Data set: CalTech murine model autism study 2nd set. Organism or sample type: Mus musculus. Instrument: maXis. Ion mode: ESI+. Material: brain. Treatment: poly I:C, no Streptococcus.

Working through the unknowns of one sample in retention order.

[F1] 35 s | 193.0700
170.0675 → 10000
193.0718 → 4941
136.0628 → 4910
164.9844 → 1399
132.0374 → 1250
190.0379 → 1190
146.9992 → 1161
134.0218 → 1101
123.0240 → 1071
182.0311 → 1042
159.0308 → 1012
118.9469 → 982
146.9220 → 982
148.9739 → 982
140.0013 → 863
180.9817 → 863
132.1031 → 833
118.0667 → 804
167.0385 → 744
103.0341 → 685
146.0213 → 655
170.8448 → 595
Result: Fragments with one fitting formula: 118.0667 C8H8N+. No formula scored well. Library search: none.

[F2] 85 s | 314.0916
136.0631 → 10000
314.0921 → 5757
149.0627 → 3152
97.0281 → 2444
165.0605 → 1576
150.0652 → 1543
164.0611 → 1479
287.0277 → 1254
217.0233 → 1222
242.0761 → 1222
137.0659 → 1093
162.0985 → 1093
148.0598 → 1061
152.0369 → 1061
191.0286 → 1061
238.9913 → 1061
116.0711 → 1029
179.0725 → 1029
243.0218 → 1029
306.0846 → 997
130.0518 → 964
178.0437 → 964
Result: Tentative composition C11H16N5O4S+.
Chance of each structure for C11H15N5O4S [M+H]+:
5'-Deoxy-5'-(methylsulfinyl)adenosine, C[S+]([O-])CC1OC(n2cnc3c(N)ncnc32)C(O)C1O, p=0.14
none of these, p=0.86
Peak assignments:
97.0281 C5H5O2+
116.0711 C5H10NO2+
136.0631 C5H6N5+
178.0437 C8H8N3S+
191.0286 C9H7N2OS+
314.0921 C11H16N5O4S+ precursor

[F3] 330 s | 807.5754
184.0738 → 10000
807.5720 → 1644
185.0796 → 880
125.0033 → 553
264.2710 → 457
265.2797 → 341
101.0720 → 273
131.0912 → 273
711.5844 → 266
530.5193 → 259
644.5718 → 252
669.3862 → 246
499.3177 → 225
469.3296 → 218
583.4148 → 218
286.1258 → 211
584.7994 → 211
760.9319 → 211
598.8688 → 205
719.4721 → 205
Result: Likely the lipid PC 38:6 (C46H80NO8P, [M+H]+). The selected precursor is its M+1 isotope peak.

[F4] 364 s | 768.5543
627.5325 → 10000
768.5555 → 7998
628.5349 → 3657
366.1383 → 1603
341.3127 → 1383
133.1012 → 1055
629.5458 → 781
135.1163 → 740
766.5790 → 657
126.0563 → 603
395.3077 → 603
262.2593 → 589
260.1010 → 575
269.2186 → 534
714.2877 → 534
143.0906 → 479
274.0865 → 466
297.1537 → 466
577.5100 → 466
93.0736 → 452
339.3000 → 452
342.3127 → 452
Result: Likely the lipid PE 38:4 (C43H78NO8P, [M+H]+).
Peak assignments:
126.0563 C6H8NO2+
133.1012 C10H13+
366.1383 C22H23O3P+•
768.5555 C43H79NO8P+ precursor

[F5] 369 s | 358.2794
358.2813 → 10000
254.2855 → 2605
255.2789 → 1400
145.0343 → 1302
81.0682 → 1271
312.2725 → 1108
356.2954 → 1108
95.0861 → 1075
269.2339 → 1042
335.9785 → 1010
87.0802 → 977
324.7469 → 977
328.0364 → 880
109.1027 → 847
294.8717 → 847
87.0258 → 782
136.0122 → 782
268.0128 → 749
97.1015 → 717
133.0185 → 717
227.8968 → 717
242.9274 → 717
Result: Fragments with one fitting formula: 109.1027 C8H13+, 97.1015 C7H13+, 95.0861 C7H11+. No formula scored well. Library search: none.

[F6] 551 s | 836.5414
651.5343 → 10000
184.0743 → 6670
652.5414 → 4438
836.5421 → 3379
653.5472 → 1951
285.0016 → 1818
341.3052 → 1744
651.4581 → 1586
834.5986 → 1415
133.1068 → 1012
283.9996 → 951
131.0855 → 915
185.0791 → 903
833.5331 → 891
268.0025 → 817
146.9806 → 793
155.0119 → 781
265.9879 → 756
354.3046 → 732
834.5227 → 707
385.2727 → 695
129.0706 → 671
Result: Ion formula C46H79NO10P+; adduct and structure open.

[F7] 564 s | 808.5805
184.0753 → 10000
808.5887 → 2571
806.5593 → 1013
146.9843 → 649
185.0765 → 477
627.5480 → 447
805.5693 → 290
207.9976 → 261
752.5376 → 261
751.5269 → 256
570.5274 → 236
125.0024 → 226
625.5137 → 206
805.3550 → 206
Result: Tentative composition C44H84NNaO8P+. This ion alone may not settle the call.
Peak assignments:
146.9843 C4H4O4P+
808.5887 C44H84NNaO8P+ precursor

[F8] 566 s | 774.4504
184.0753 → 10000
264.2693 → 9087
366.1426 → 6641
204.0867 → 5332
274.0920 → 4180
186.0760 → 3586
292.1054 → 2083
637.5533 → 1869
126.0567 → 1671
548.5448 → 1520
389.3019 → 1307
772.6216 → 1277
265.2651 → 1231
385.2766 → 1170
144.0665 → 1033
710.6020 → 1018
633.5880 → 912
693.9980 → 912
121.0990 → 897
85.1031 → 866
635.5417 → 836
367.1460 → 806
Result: Fragments with one fitting formula: 144.0665 C6H10NO3+. No formula scored well. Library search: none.

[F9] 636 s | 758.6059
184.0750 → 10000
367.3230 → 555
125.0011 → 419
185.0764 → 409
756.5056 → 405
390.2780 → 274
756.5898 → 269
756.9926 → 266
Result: Tentative composition C43H85NO7P+. Class: Glycerophospholipids.
Peak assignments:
125.0011 C2H6O4P+
184.0750 C5H15NO4P+
367.3230 C23H43O3+

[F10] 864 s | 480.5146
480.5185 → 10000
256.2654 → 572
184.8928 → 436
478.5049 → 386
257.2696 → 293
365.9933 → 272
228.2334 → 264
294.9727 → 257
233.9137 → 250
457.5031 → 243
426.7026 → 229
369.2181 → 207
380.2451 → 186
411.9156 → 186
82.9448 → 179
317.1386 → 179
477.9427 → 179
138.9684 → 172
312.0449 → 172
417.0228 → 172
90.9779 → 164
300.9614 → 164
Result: Tentative composition C32H66NO+.
